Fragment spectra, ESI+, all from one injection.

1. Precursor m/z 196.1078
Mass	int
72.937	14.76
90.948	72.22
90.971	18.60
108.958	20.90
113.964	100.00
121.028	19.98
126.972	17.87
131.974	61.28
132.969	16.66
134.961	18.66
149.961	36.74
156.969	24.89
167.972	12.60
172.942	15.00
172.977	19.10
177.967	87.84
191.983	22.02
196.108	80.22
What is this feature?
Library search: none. No formula scored well. RT 12.4 min.

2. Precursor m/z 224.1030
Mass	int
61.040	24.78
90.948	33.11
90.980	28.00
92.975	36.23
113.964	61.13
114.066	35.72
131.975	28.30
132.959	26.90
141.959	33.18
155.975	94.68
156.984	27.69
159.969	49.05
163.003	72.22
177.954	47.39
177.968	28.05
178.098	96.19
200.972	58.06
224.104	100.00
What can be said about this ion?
Tentative composition C10H14N3O3+. This spectrum alone may not be enough to confirm it. Some main peaks are unassigned, so the spectrum may be mixed. RT 12.4 min.

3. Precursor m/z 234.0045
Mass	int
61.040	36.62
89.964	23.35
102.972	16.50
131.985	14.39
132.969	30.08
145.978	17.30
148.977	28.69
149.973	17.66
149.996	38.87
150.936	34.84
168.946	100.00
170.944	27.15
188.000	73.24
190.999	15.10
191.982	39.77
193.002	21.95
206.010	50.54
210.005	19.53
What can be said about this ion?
Likely inorganic or metal-containing ion. RT 12.4 min.

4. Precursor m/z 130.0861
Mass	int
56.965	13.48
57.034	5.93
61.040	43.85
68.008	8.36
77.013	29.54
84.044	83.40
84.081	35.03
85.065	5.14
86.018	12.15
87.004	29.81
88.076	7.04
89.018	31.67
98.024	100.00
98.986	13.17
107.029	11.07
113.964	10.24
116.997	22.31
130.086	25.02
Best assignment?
Ion C6H12NO2+, likely [M+H]+ of C6H11NO2; structure open. Some main peaks are unassigned, so the spectrum may be mixed. RT 12.5 min.

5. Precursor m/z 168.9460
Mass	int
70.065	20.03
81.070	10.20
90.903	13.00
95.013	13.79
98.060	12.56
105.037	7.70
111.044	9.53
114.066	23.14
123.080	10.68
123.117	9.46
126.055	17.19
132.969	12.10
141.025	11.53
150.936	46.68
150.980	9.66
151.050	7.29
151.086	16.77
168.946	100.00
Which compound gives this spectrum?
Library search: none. No formula scored well. Precursor loses H2O to 150.936, HCl to 132.969. RT 12.5 min.

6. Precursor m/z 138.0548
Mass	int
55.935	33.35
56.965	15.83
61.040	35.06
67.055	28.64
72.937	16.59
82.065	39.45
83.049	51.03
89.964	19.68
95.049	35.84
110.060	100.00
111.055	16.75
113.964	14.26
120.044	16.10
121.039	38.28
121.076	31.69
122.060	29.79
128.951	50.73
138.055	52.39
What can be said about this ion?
Tentative composition C7H8NO2+. RT 12.5 min.

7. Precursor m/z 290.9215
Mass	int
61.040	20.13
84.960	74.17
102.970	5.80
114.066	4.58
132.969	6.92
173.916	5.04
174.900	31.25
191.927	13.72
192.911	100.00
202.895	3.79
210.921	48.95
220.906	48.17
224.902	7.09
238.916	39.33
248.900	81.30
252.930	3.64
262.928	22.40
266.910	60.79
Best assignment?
Likely inorganic or metal-containing ion. RT 12.5 min.

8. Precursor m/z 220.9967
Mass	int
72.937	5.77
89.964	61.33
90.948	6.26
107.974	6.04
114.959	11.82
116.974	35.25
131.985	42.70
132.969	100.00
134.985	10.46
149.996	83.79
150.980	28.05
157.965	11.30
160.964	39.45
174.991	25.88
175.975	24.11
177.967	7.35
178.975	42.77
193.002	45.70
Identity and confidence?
Likely inorganic or metal-containing ion. RT 12.5 min.

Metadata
Organism: Homo sapiens
MS platform: Q Exactive
Clinical group: no diabetes, overweight
Material: urine
Method: C18 RP-UHPLC, positive mode, Q Exactive
Title: IIN - Seed Urine Data
